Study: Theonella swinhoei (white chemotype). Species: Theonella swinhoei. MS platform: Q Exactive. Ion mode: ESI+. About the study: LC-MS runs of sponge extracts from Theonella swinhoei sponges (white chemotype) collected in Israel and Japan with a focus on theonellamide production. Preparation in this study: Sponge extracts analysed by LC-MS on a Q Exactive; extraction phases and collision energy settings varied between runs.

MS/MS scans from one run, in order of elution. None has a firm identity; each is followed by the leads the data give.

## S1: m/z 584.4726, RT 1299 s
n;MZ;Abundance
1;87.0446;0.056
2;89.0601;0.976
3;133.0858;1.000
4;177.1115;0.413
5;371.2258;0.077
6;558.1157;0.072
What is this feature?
Fragments with one fitting formula: 89.0601 C4H9O2+, 87.0446 C4H7O2+.

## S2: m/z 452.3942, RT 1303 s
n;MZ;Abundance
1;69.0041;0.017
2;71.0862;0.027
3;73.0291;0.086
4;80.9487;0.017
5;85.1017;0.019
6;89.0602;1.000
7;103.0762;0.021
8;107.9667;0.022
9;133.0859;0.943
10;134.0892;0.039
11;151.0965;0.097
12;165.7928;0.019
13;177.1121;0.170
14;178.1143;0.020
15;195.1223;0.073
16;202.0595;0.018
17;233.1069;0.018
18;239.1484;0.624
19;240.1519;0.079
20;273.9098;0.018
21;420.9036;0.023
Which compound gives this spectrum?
Fragments with one fitting formula: 89.0602 C4H9O2+, 73.0291 C3H5O2+.

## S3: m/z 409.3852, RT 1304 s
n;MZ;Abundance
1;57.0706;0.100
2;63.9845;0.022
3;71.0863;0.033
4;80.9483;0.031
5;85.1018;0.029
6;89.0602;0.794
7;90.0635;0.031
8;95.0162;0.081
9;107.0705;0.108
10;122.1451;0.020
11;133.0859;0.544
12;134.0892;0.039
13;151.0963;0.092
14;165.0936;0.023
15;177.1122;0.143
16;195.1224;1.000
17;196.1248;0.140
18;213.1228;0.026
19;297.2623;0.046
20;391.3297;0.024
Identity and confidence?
Fragments with one fitting formula: 107.0705 C4H11O3+, 89.0602 C4H9O2+, 57.0706 C4H9+.

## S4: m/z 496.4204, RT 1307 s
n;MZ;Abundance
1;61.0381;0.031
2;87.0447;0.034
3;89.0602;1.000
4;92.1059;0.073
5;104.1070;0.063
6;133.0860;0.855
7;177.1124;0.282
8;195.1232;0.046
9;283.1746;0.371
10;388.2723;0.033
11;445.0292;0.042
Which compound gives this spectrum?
Fragments with one fitting formula: 104.1070 C5H14NO+, 89.0602 C4H9O2+.

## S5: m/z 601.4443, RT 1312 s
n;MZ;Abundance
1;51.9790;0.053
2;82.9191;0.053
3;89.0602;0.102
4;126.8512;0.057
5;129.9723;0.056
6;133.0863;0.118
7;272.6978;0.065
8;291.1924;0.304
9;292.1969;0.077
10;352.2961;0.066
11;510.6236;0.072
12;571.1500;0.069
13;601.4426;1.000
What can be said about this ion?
Fragments with one fitting formula: 133.0863 C6H13O3+, 89.0602 C4H9O2+.

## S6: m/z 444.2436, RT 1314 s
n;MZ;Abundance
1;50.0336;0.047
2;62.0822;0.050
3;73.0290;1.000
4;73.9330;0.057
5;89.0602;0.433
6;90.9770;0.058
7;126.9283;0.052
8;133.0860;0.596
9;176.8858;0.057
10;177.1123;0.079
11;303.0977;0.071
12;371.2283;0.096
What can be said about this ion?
Fragments with one fitting formula: 89.0602 C4H9O2+, 73.0290 C3H5O2+.

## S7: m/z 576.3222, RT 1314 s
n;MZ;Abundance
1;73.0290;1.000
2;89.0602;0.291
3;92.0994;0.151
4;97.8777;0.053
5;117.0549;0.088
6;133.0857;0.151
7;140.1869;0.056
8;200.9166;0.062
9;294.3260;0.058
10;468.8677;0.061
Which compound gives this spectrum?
Fragments with one fitting formula: 117.0549 C5H9O3+, 89.0602 C4H9O2+, 73.0290 C3H5O2+.

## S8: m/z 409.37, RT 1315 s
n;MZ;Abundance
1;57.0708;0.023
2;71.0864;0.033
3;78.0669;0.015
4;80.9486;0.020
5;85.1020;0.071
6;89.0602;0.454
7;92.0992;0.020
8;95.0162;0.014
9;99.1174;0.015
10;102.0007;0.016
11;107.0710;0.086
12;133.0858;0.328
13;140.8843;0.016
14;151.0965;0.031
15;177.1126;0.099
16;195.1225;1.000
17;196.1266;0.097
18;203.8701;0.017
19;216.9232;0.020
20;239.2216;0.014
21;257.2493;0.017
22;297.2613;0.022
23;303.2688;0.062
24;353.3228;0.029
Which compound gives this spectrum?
Ion formula probably C22H50NO5+. What was isolated is the M+1 isotope of that ion.

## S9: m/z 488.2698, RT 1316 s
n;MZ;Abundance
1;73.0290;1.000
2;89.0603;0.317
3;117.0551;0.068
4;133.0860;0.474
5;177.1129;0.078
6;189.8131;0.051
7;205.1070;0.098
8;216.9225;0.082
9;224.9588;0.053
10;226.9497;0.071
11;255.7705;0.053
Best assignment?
Fragments with one fitting formula: 117.0551 C5H9O3+, 89.0603 C4H9O2+, 73.0290 C3H5O2+.

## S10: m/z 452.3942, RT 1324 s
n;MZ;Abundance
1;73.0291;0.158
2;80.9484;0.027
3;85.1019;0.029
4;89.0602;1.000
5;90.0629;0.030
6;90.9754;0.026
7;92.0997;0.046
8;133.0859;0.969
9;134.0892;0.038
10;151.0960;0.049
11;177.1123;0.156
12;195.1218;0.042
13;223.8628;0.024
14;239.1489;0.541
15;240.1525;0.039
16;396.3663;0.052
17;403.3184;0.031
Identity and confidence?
Fragments with one fitting formula: 89.0602 C4H9O2+, 73.0291 C3H5O2+.

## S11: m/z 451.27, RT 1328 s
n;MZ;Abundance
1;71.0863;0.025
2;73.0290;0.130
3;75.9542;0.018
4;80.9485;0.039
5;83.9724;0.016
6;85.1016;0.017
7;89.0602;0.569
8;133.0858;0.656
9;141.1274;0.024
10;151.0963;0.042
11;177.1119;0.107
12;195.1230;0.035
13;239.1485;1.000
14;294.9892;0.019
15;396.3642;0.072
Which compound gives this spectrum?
Fragments with one fitting formula: 89.0602 C4H9O2+, 73.0290 C3H5O2+.

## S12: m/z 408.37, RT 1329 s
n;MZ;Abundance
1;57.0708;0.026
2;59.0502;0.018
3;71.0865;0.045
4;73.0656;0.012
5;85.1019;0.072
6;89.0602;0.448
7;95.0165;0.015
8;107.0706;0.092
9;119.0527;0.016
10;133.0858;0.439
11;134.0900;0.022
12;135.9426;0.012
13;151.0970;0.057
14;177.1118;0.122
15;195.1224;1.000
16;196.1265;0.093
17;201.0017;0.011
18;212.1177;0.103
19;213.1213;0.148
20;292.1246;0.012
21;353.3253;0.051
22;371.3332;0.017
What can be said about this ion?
Fragments with one fitting formula: 151.0970 C6H15O4+, 107.0706 C4H11O3+, 89.0602 C4H9O2+, 85.1019 C6H13+.

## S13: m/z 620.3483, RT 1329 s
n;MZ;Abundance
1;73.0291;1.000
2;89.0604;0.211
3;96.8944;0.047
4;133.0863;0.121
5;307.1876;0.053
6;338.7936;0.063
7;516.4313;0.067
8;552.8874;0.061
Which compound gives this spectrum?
Fragments with one fitting formula: 133.0863 C6H13O3+, 89.0604 C4H9O2+, 73.0291 C3H5O2+.

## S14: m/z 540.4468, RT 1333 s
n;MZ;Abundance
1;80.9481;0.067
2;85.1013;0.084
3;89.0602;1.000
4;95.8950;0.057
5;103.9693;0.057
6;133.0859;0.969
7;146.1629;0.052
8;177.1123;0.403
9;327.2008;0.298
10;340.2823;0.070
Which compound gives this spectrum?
Fragments with one fitting formula: 89.0602 C4H9O2+, 85.1013 C6H13+.

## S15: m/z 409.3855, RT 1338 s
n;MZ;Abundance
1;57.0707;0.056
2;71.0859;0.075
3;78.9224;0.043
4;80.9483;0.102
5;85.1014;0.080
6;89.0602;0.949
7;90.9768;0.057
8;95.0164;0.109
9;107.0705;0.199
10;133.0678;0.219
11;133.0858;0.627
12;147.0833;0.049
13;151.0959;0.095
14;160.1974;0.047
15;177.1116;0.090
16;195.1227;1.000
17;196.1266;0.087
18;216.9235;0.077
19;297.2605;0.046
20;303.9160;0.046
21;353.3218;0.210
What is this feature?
Fragments with one fitting formula: 107.0705 C4H11O3+, 89.0602 C4H9O2+, 85.1014 C6H13+, 71.0859 C5H11+, 57.0707 C4H9+.

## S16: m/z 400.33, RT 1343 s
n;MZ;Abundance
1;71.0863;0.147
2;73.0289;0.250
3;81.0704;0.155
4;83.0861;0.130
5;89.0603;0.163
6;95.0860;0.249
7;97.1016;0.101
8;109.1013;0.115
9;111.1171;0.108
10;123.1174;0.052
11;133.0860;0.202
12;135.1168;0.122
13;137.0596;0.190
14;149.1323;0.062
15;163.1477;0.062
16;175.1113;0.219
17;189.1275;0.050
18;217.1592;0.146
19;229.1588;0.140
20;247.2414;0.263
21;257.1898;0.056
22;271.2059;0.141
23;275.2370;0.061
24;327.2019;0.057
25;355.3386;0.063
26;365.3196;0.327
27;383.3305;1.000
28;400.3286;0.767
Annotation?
Fragments with one fitting formula: 149.1323 C11H17+, 135.1168 C10H15+, 123.1174 C9H15+, 111.1171 C8H15+, 109.1013 C8H13+, 97.1016 C7H13+, 95.0860 C7H11+, 89.0603 C4H9O2+, 83.0861 C6H11+, 81.0704 C6H9+, 73.0289 C3H5O2+, 71.0863 C5H11+.

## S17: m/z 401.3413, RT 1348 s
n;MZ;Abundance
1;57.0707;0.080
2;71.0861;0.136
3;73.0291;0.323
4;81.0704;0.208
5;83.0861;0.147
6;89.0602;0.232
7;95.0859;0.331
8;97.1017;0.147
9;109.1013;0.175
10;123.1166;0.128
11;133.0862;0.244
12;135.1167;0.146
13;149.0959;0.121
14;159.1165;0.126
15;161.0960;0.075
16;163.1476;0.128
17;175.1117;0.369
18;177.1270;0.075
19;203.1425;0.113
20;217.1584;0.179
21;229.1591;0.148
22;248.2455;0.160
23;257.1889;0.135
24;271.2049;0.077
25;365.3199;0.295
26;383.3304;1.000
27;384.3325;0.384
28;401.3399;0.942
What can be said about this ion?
Fragments with one fitting formula: 135.1167 C10H15+, 133.0862 C6H13O3+, 123.1166 C9H15+, 109.1013 C8H13+, 97.1017 C7H13+, 95.0859 C7H11+, 89.0602 C4H9O2+, 83.0861 C6H11+, 81.0704 C6H9+, 73.0291 C3H5O2+, 71.0861 C5H11+, 57.0707 C4H9+.

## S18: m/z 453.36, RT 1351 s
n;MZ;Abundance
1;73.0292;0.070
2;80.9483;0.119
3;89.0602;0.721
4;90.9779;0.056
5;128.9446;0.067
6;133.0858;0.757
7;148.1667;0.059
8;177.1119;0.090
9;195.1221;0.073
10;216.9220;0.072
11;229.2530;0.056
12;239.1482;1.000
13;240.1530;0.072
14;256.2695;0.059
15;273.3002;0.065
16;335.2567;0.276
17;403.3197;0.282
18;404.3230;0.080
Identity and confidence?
Fragments with one fitting formula: 89.0602 C4H9O2+, 73.0292 C3H5O2+.

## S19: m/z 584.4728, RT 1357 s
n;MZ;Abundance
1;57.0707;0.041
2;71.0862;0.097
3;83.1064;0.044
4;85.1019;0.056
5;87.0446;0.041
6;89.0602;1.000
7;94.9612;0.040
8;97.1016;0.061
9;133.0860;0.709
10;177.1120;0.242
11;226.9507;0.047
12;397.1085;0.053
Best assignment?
Fragments with one fitting formula: 97.1016 C7H13+, 89.0602 C4H9O2+, 85.1019 C6H13+, 71.0862 C5H11+.
